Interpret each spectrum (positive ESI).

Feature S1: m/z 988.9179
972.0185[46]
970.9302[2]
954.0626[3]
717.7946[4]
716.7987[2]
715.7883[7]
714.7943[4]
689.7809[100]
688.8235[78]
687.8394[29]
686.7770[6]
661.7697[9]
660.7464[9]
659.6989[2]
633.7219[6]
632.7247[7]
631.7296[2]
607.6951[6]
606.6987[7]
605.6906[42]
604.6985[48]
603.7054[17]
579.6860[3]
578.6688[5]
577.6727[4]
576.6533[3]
Tentative composition C63H120NO6+. What was isolated is the M+2 isotope of that ion. tR 73.1 min.

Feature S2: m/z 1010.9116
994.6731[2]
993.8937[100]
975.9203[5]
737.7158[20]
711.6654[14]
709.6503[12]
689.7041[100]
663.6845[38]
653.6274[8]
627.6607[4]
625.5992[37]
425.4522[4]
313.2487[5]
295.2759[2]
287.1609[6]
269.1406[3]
The ion is C65H120NO6+. tR 73.1 min.
Fragment ions: 709.6503: C48H85O3+ | 711.6654: C48H87O3+ | 737.7158: C51H93O2+

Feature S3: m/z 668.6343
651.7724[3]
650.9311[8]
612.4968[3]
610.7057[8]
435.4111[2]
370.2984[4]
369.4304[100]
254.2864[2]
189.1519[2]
Tentative composition C45H82NO2+. This scan alone may not settle the call. tR 73.2 min.

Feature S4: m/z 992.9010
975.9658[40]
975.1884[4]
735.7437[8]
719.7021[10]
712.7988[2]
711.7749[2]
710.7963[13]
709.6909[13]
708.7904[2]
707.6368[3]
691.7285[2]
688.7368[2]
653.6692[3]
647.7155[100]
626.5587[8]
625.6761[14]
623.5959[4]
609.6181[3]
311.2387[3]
Tentative composition C65H118NO5+. tR 73.2 min.

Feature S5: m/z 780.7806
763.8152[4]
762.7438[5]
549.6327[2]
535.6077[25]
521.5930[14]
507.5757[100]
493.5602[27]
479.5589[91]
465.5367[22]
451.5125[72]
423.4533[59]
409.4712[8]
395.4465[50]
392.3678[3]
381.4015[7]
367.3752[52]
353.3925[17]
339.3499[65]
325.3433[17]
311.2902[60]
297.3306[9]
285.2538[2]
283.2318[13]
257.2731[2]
Tentatively the lipid Cer 50:0;O3 (C50H101NO4, [M+H]+). tR 73.2 min.

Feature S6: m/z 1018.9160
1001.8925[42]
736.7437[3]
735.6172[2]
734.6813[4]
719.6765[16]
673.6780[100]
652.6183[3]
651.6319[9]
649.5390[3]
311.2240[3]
Tentative composition C67H120NO5+. This scan alone may not settle the call. tR 73.2 min.

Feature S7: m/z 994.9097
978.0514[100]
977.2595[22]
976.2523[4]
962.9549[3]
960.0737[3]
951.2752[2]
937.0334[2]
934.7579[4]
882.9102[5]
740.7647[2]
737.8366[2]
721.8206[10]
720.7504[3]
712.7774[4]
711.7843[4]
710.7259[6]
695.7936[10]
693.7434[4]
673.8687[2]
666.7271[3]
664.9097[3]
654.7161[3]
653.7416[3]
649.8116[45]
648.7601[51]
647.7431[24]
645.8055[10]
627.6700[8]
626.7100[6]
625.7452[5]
Tentative composition C65H118NO5+. What was isolated is the M+2 isotope of that ion. tR 73.3 min.

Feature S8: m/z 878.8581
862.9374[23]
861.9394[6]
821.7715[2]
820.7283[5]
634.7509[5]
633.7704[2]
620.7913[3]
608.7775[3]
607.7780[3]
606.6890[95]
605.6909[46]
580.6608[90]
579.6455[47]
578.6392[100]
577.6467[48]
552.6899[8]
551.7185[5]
Tentative composition C56H112NO5+. This scan alone may not settle the call. tR 73.3 min.

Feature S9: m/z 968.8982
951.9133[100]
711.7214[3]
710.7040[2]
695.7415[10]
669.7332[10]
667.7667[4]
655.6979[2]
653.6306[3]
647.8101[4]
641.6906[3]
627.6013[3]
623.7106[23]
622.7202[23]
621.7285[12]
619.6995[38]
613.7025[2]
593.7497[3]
Tentative composition C63H118NO5+. This scan alone may not settle the call. tR 73.3 min.

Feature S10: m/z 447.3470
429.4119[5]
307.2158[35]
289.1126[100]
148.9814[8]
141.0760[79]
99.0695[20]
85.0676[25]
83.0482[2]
Tentative composition C28H47O4+. This scan alone may not settle the call. Much of the strong signal is not assigned to this ion. tR 73.3 min.

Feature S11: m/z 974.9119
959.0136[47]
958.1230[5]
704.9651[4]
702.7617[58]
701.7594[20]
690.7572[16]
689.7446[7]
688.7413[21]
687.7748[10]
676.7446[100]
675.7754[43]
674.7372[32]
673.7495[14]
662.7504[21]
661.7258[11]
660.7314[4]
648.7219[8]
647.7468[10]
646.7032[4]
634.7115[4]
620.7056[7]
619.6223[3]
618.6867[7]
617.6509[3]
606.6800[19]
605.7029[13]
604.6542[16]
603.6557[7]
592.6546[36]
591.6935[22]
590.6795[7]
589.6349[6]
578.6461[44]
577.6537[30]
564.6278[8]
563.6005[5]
Tentative composition C62H120NO6+. Likely class: Glycerolipids. tR 73.3 min.
Fragment ions: 620.7056: C43H90N+ | 675.7754: C48H99+ | 687.7748: C49H99+

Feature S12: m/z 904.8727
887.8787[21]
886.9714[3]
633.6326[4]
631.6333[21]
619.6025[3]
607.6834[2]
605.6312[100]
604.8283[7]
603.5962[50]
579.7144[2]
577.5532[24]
Tentative composition C58H114NO5+. This scan alone may not settle the call. tR 73.4 min.

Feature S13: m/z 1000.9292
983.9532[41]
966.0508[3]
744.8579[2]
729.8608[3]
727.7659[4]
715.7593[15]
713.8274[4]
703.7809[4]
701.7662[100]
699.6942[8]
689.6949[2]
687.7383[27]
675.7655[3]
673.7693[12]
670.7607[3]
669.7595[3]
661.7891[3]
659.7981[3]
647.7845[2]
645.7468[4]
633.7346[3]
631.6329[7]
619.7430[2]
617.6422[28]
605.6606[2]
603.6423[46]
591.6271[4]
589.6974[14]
Tentative composition C64H122NO6+. This scan alone may not settle the call. tR 73.4 min.

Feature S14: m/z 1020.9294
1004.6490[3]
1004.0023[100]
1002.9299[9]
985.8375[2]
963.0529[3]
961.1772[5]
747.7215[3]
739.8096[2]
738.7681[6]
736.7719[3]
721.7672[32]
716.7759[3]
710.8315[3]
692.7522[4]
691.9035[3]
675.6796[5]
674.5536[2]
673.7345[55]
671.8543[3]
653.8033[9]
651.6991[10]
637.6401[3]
Tentative composition C67H122NO5+. This scan alone may not settle the call. tR 73.4 min.

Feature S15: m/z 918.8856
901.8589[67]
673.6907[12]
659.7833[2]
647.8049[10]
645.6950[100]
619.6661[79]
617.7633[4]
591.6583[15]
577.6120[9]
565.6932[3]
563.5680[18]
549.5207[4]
Tentative composition C59H116NO5+. This scan alone may not settle the call. tR 73.5 min.

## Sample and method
Organism: Homo sapiens
MS platform: LTQ Orbitrap Velos
Study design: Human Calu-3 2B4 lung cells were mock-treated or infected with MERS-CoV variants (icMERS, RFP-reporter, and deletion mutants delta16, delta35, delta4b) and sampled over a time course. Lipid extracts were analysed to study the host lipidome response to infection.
Time: 12 hours
Material: Calu-3 2B4 cells
Treatment: mock infection
Method: lipidomics, positive mode
Data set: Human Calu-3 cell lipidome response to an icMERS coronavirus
